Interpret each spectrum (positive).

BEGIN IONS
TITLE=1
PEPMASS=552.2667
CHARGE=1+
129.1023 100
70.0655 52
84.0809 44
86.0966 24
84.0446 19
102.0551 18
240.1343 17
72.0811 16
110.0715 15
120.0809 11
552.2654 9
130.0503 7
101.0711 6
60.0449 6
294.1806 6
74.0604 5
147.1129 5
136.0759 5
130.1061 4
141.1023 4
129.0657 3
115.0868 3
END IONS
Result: Tentative composition C23H39N5NaO9+. This ion alone may not settle the call. It comes off at 2.2 min.
Annotated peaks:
552.2654 C23H39N5NaO9+ (precursor)
294.1806 C15H24N3O3+
240.1343 C11H18N3O3+
147.1129 C6H15N2O2+
136.0759 C8H10NO+
130.0503 C5H8NO3+
129.1023 C6H13N2O+
120.0809 C8H10N+
110.0715 C5H8N3+
102.0551 C4H8NO2+
101.0711 C4H9N2O+
86.0966 C5H12N+
84.0809 C5H10N+
84.0446 C4H6NO+
74.0604 C3H8NO+
72.0811 C4H10N+
70.0655 C4H8N+
60.0449 C2H6NO+

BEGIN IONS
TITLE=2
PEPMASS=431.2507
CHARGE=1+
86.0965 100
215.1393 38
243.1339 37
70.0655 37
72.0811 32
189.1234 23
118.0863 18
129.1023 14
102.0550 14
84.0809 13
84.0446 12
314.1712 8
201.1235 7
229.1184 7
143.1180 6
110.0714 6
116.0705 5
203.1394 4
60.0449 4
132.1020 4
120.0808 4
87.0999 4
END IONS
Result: [M+H]+ of C19H34N4O7; a weak lead is CCC(C)C(N)C(=O)NC(C)C(=O)NC(C(=O)NC(CCC(=O)O)C(=O)O)C(C)C or something close to it. It comes off at 2.2 min.
Annotated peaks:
314.1712 C14H24N3O5+ (loss of C5H11NO2)
243.1339 C11H19N2O4+ (loss of C8H16N2O3)
229.1184 C10H17N2O4+
215.1393 C10H19N2O3+
203.1394 C9H19N2O3+
201.1235 C9H17N2O3+
189.1234 C8H17N2O3+
143.1180 C7H15N2O+
132.1020 C6H14NO2+
129.1023 C6H13N2O+
118.0863 C5H12NO2+
116.0705 C5H10NO2+
110.0714 C5H8N3+
102.0550 C4H8NO2+
86.0965 C5H12N+
84.0809 C5H10N+
84.0446 C4H6NO+
72.0811 C4H10N+
70.0655 C4H8N+
60.0449 C2H6NO+

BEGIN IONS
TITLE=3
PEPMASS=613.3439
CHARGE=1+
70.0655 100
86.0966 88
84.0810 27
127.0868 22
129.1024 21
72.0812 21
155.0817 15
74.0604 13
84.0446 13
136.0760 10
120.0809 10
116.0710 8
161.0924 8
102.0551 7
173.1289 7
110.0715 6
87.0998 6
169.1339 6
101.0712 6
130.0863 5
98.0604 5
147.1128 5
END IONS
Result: Fragments with one fitting formula: 173.1289 C8H17N2O2+, 169.1339 C9H17N2O+, 161.0924 C6H13N2O3+, 155.0817 C7H11N2O2+, 147.1128 C6H15N2O2+, 136.0760 C8H10NO+, 130.0863 C6H12NO2+, 129.1024 C6H13N2O+, 127.0868 C6H11N2O+, 120.0809 C8H10N+, 116.0710 C5H10NO2+, 110.0715 C5H8N3+, 102.0551 C4H8NO2+, 101.0712 C4H9N2O+, 98.0604 C5H8NO+, 86.0966 C5H12N+, 84.0810 C5H10N+, 84.0446 C4H6NO+, 74.0604 C3H8NO+, 72.0812 C4H10N+, 70.0655 C4H8N+. It comes off at 3.0 min.

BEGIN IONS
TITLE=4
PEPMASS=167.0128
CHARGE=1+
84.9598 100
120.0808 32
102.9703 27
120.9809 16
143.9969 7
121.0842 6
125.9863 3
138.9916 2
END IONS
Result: Probably not a sample metabolite as such: calcium adduct ion, CaC5H7N2O2+. It comes off at 2.6 min.

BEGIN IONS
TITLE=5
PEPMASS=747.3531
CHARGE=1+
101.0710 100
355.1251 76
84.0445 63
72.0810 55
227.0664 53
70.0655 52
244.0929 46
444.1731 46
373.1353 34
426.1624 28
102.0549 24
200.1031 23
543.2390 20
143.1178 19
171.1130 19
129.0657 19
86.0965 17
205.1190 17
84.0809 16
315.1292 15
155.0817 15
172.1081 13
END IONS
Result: Ion C30H51N8O14+, likely [M+H]+ of C30H50N8O14; structure open. It comes off at 2.2 min.
Annotated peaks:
244.0929 C9H14N3O5+
227.0664 C9H11N2O5+
200.1031 C8H14N3O3+
172.1081 C7H14N3O2+
171.1130 C8H15N2O2+
155.0817 C7H11N2O2+
143.1178 C7H15N2O+
129.0657 C5H9N2O2+
102.0549 C4H8NO2+
101.0710 C4H9N2O+
86.0965 C5H12N+
84.0809 C5H10N+
84.0445 C4H6NO+
72.0810 C4H10N+
70.0655 C4H8N+

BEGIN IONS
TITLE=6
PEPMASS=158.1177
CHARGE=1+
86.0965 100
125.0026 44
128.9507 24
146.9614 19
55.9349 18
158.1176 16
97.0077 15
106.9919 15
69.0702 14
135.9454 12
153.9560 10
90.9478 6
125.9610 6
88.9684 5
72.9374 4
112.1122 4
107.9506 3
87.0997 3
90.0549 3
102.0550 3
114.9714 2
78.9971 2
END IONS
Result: Ion formula C8H16NO2+; adduct and structure open. This scan alone may not settle the call. Much of the strong signal is not assigned to this ion. It comes off at 2.6 min.

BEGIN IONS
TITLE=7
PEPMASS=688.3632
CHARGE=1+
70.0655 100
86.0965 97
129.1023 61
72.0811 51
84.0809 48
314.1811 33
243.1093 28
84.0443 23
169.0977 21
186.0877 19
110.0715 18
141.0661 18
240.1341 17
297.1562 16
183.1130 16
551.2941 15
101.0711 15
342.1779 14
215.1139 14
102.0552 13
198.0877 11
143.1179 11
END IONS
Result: Tentative composition C33H50N7O9+. This scan alone may not settle the call. It comes off at 2.4 min.
Annotated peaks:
551.2941 C26H41N5O8+•
342.1779 C14H24N5O5+
314.1811 C12H28NO8+
297.1562 C13H21N4O4+
243.1093 C9H15N4O4+
240.1341 C11H18N3O3+
215.1139 C8H15N4O3+
198.0877 C8H12N3O3+
186.0877 C7H12N3O3+
183.1130 C9H15N2O2+
169.0977 C8H13N2O2+
143.1179 C7H15N2O+
141.0661 C6H9N2O2+
129.1023 C6H13N2O+
110.0715 C5H8N3+
102.0552 C4H8NO2+
101.0711 C4H9N2O+
86.0965 C5H12N+
84.0809 C5H10N+
84.0443 C4H6NO+
72.0811 C4H10N+
70.0655 C4H8N+

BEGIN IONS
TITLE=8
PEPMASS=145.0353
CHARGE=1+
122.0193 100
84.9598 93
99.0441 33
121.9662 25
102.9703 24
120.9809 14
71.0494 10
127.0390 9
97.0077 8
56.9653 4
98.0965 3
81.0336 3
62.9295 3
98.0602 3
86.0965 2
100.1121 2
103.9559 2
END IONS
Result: Fragments with one fitting formula: 99.0441 C5H7O2+, 71.0494 C4H7O+. It comes off at 2.1 min.

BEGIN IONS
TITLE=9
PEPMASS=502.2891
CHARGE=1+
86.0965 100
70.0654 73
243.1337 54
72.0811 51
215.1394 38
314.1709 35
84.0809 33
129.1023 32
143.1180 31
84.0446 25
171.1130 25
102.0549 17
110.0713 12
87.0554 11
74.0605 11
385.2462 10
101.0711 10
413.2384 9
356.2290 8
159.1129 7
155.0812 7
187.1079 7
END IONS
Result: Tentative composition C22H40N5O8+. It comes off at 2.2 min.
Annotated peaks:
413.2384 C19H33N4O6+ (loss of C3H7NO2)
356.2290 C16H30N5O4+ (loss of C6H10O4)
314.1709 C14H24N3O5+ (loss of C8H16N2O3)
243.1337 C11H19N2O4+
215.1394 C10H19N2O3+
187.1079 C8H15N2O3+
171.1130 C8H15N2O2+
159.1129 C7H15N2O2+
155.0812 C7H11N2O2+
143.1180 C7H15N2O+
129.1023 C6H13N2O+
110.0713 C5H8N3+
102.0549 C4H8NO2+
101.0711 C4H9N2O+
87.0554 C3H7N2O+
86.0965 C5H12N+
84.0809 C5H10N+
84.0446 C4H6NO+
74.0605 C3H8NO+
72.0811 C4H10N+
70.0654 C4H8N+

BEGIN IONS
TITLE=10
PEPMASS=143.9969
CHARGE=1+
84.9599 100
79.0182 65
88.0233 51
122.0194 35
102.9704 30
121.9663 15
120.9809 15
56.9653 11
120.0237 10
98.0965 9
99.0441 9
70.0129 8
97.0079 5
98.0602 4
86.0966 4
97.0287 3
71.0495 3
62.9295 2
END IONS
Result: Likely inorganic or metal-containing ion. This scan alone may not settle the call. It comes off at 3.0 min.

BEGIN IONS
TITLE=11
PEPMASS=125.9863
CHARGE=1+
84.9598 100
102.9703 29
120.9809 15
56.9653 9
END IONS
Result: Probably not a sample metabolite as such: calcium adduct ion, CaC3H4NO2+. It comes off at 2.0 min.

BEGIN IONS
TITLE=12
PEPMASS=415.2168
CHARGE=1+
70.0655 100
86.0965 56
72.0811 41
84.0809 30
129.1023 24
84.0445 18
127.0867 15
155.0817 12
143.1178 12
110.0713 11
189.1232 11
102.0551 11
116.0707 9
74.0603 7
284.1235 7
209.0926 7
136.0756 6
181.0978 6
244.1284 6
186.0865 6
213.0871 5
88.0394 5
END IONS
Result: Tentative composition C18H31N4O7+. It comes off at 2.1 min.
Annotated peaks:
284.1235 C12H18N3O5+ (loss of C6H13NO2)
244.1284 C10H18N3O4+ (loss of C8H13NO3)
213.0871 C9H13N2O4+
209.0926 C10H13N2O3+
189.1232 C8H17N2O3+
186.0865 C7H12N3O3+
181.0978 C9H13N2O2+
155.0817 C7H11N2O2+
143.1178 C7H15N2O+
136.0756 C8H10NO+
129.1023 C6H13N2O+
127.0867 C6H11N2O+
116.0707 C5H10NO2+
110.0713 C5H8N3+
102.0551 C4H8NO2+
88.0394 C3H6NO2+
86.0965 C5H12N+
84.0809 C5H10N+
84.0445 C4H6NO+
74.0603 C3H8NO+
72.0811 C4H10N+
70.0655 C4H8N+

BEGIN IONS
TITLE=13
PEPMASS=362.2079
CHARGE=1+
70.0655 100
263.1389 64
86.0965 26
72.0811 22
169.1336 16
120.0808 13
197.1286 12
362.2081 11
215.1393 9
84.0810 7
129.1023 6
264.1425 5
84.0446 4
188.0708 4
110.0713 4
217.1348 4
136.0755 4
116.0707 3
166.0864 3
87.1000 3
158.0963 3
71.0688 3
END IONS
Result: Ion C19H28N3O4+, likely [M+H]+ of C19H27N3O4; structure open. It comes off at 2.7 min.
Annotated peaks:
362.2081 C19H28N3O4+ (precursor)
263.1389 C14H19N2O3+ (loss of C5H9NO)
215.1393 C10H19N2O3+ (loss of C9H9NO)
197.1286 C10H17N2O2+ (loss of C9H11NO2)
169.1336 C9H17N2O+ (loss of C10H11NO3)
129.1023 C6H13N2O+
120.0808 C8H10N+
86.0965 C5H12N+
84.0810 C5H10N+
72.0811 C4H10N+
70.0655 C4H8N+
Ranked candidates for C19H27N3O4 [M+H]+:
Pro-Phe-Val, CC(C)C(NC(=O)C(Cc1ccccc1)NC(=O)C1CCCN1)C(=O)O, p=0.09
Phe-Pro-Val, CC(C)C(NC(=O)C1CCCN1C(=O)C(N)Cc1ccccc1)C(=O)O, p=0.03
other, p=0.88

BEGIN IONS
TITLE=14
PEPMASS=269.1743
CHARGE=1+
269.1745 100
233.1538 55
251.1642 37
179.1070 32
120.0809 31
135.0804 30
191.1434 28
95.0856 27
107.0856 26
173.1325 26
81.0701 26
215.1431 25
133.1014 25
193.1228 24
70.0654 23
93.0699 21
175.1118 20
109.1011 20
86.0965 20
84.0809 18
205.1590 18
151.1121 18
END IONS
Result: Losses from the precursor: H2O to 251.1642, 2 H2O to 233.1538, 3 H2O to 215.1431, CH2O2 + H2O to 205.1590. Fragments with one fitting formula: 151.1121 C10H15O+, 135.0804 C9H11O+, 133.1014 C10H13+, 120.0809 C8H10N+, 109.1011 C8H13+, 107.0856 C8H11+, 95.0856 C7H11+, 93.0699 C7H9+, 86.0965 C5H12N+, 84.0809 C5H10N+, 81.0701 C6H9+, 70.0654 C4H8N+. It comes off at 2.3 min.

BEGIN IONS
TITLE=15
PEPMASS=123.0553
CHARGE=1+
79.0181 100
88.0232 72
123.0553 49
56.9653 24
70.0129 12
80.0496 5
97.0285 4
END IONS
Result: Ion C6H7N2O+, likely [M+H]+ of C6H6N2O; structure open. It comes off at 2.4 min.

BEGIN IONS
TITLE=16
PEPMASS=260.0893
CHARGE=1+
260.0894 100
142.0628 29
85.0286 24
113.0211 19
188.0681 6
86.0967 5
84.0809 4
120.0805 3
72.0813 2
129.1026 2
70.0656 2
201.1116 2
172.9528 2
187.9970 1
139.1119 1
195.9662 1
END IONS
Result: Likely N-lactoyl-phenylalanine, CC(O)C(=O)NC(Cc1ccccc1)C(=O)O (C12H15NO4, [M+Na]+). Class: Carboxylic acids and derivatives. It comes off at 2.9 min.
Annotated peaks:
260.0894 C12H15NNaO4+ (precursor)
188.0681 C9H11NNaO2+ (loss of C3H4O2)
142.0628 C8H9NNa+ (loss of C4H6O4)
139.1119 C9H15O+ (loss of C3NNaO3)
120.0805 C8H10N+ phenylalanine immonium
113.0211 C3H6NaO3+ (loss of C9H9NO)
86.0967 C5H12N+ (loss of C7H3NaO4)
85.0286 C4H5O2+ (loss of C8H10NNaO2)
84.0809 C5H10N+ (loss of C7H5NaO4)
72.0813 C4H10N+ (loss of C8H5NaO4)
70.0656 C4H8N+ (loss of C8H7NaO4)
Ranked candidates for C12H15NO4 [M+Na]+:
N-lactoyl-phenylalanine, CC(O)C(=O)NC(Cc1ccccc1)C(=O)O, p=0.85
3-hydroxypropionyl phenylalanine, O=C(CCO)NC(Cc1ccccc1)C(=O)O, p=0.03
2-hydroxypropanoyl (2S)-2-amino-3-phenylpropanoate, CC(O)C(=O)OC(=O)C(N)Cc1ccccc1, p=0.03
other, p=0.09

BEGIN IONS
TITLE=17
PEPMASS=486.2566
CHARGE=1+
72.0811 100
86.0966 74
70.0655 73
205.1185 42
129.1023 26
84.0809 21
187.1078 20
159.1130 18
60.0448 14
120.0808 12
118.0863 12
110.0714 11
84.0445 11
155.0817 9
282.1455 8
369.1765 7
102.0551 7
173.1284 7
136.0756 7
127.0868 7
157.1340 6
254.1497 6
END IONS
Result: Fragments with one fitting formula: 173.1284 C8H17N2O2+, 159.1130 C7H15N2O2+, 157.1340 C8H17N2O+, 155.0817 C7H11N2O2+, 136.0756 C8H10NO+, 129.1023 C6H13N2O+, 127.0868 C6H11N2O+, 120.0808 C8H10N+, 118.0863 C5H12NO2+, 110.0714 C5H8N3+, 102.0551 C4H8NO2+, 86.0966 C5H12N+, 84.0809 C5H10N+, 84.0445 C4H6NO+, 72.0811 C4H10N+, 70.0655 C4H8N+, 60.0448 C2H6NO+. It comes off at 2.6 min.

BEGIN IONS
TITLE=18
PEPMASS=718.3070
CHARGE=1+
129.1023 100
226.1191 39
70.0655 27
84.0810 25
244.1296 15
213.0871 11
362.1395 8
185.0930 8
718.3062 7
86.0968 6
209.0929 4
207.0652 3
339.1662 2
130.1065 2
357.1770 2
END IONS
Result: Tentative composition C29H48N7O12S+. It comes off at 2.0 min.
Annotated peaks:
718.3062 C29H48N7O12S+ (precursor)
226.1191 C10H16N3O3+
213.0871 C9H13N2O4+
185.0930 C8H13N2O3+
129.1023 C6H13N2O+
86.0968 C5H12N+
84.0810 C5H10N+
70.0655 C4H8N+

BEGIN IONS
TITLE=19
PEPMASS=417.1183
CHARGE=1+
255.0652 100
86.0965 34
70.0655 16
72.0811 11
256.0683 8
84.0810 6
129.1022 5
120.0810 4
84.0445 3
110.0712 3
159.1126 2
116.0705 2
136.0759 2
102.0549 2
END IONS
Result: Losses from the precursor: C6H10O5 to 255.0652. Fragments with one fitting formula: 129.1022 C6H13N2O+, 86.0965 C5H12N+, 84.0810 C5H10N+, 72.0811 C4H10N+, 70.0655 C4H8N+. Ranked ion formulas (unconfirmed): C14H21N6O7S+ (score 0.38, explains 98%). It comes off at 2.7 min.

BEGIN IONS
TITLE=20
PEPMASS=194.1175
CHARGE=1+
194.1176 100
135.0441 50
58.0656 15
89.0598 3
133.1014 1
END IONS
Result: [M]+ of C11H16NO2; best candidate, uncertain: (4-carboxyphenyl)methyl-trimethylazanium, C[N+](C)(C)Cc1ccc(C(=O)O)cc1. It comes off at 2.6 min.
Annotated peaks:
194.1176 C11H16NO2+ (precursor)
135.0441 C8H7O2+ (loss of C3H9N)
58.0656 C3H8N+ (loss of C8H8O2)
Ranked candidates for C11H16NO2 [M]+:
(4-carboxyphenyl)methyl-trimethylazanium, C[N+](C)(C)Cc1ccc(C(=O)O)cc1, p=0.57
(3-carboxyphenyl)methyl-trimethylazanium, C[N+](C)(C)Cc1cccc(C(=O)O)c1, p=0.06
other, p=0.37

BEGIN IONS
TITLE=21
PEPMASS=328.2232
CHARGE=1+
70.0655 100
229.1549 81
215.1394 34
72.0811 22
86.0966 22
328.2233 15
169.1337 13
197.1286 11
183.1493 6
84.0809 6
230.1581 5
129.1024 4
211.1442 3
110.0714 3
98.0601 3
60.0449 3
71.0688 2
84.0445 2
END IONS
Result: [M+H]+ of C16H29N3O4; a weak lead is Diprotin B, CC(C)CC(NC(=O)C1CCCN1C(=O)C(N)C(C)C)C(=O)O or something close to it. Class: Carboxylic acids and derivatives. It comes off at 2.2 min.
Annotated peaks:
328.2233 C16H30N3O4+ (precursor)
229.1549 C11H21N2O3+ (loss of C5H9NO)
215.1394 C10H19N2O3+ (loss of C6H11NO)
197.1286 C10H17N2O2+ (loss of C6H13NO2)
183.1493 C10H19N2O+ (loss of C6H11NO3)
169.1337 C9H17N2O+ (loss of C7H13NO3)
129.1024 C6H13N2O+ (loss of C10H17NO3)
86.0966 C5H12N+
84.0809 C5H10N+
72.0811 C4H10N+
70.0655 C4H8N+
Ranked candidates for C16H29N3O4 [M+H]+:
Diprotin B, CC(C)CC(NC(=O)C1CCCN1C(=O)C(N)C(C)C)C(=O)O, p=0.30
CCC(C)C(NC(=O)C1CCCN1C(=O)C(N)C(C)C)C(=O)O, p=0.11
other, p=0.59

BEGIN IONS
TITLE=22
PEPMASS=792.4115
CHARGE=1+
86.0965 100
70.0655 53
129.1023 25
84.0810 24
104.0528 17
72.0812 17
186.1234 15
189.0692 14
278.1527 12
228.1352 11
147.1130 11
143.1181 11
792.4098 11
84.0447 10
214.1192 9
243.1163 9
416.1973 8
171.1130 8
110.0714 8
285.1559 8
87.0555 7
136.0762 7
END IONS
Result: Tentative composition C33H62N9O9S2+. It comes off at 2.7 min.
Annotated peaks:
792.4098 C33H62N9O9S2+ (precursor)
285.1559 C12H21N4O4+
186.1234 C8H16N3O2+
171.1130 C8H15N2O2+
147.1130 C6H15N2O2+
143.1181 C7H15N2O+
136.0762 C8H10NO+
129.1023 C6H13N2O+
110.0714 C5H8N3+
104.0528 C4H10NS+
87.0555 C3H7N2O+
86.0965 C5H12N+
84.0810 C5H10N+
84.0447 C4H6NO+
72.0812 C4H10N+
70.0655 C4H8N+
